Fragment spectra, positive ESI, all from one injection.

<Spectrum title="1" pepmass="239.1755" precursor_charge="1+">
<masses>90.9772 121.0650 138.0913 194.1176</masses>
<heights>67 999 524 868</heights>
<annotation>"" "C8H9O+" "C8H12NO+" "C11H16NO2+ (loss of C2H7N)"</annotation>
</Spectrum>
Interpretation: Likely formula C13H19NO2 ([M+NH4]+, ion C13H23N2O2+). tR 0.7 min.
Structure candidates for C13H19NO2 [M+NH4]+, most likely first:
  CCC(C)C(=O)NCCc1ccc(O)cc1, p=13%
  C5:0 Tyramine, CCCCC(=O)NCCc1ccc(O)cc1, p=8%
  N-[2-(4-hydroxyphenyl)ethyl]-3-methylbutanamide, CC(C)CC(=O)NCCc1ccc(O)cc1, p=6%
  none of these, p=73%

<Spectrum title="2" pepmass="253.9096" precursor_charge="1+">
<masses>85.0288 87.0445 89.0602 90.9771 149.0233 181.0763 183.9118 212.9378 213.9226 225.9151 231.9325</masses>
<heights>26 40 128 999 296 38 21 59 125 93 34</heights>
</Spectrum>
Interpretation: Reads as inorganic or metal-containing ion. tR 0.7 min.

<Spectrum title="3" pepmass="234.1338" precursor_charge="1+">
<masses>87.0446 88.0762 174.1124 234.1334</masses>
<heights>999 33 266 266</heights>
<annotation>"C4H7O2+" "" "C8H16NO3+ (loss of C2H4O2)" "C10H20NO5+ precursor"</annotation>
</Spectrum>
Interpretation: [M+H]+ of C10H19NO5; best candidate, uncertain: 2-[2-acetyloxyethyl(2-hydroxyethyl)amino]ethyl acetate, CC(=O)OCCN(CCO)CCOC(C)=O. Class: Carboxylic acids and derivatives. tR 0.5 min.
Structure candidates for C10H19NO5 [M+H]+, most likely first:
  2-[2-acetyloxyethyl(2-hydroxyethyl)amino]ethyl acetate, CC(=O)OCCN(CCO)CCOC(C)=O, p=64%
  none of these, p=36%

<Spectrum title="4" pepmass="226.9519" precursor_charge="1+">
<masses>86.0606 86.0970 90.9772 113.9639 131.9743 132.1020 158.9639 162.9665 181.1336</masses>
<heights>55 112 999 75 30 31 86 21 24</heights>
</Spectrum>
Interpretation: Likely salt cluster ion: C3H3O6Na4+. tR 0.7 min.

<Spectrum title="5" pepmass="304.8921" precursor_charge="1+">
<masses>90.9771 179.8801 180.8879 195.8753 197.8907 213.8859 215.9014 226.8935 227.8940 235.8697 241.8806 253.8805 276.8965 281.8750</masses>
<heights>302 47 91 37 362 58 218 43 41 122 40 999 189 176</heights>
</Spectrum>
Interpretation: Reads as inorganic or metal-containing ion. tR 0.6 min.

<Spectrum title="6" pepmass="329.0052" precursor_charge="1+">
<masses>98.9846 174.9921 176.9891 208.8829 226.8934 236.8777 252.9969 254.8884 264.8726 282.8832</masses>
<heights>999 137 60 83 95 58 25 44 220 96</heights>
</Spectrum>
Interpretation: Reads as inorganic or metal-containing ion. tR 0.6 min.

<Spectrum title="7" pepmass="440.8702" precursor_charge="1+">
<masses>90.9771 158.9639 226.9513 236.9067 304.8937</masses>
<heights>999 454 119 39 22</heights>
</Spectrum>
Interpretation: Reads as inorganic or metal-containing ion. tR 0.7 min.

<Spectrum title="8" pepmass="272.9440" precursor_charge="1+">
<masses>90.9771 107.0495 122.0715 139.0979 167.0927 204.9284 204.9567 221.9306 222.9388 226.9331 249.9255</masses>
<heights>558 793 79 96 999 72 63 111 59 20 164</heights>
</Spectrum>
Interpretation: Reads as inorganic or metal-containing ion. A better scan would help confirm this. tR 0.7 min.

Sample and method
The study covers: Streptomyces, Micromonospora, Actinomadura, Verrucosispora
Acquired on: Q Exactive
Preparation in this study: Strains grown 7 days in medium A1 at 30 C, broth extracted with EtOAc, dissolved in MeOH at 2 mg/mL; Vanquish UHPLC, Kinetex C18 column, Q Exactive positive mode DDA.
Run details: method: Q Exactive, C18, positive mode; material: bacterial culture crude extract; time: 7 days; strain: PTE-003; extract: ethyl acetate; medium: medium A1
Project: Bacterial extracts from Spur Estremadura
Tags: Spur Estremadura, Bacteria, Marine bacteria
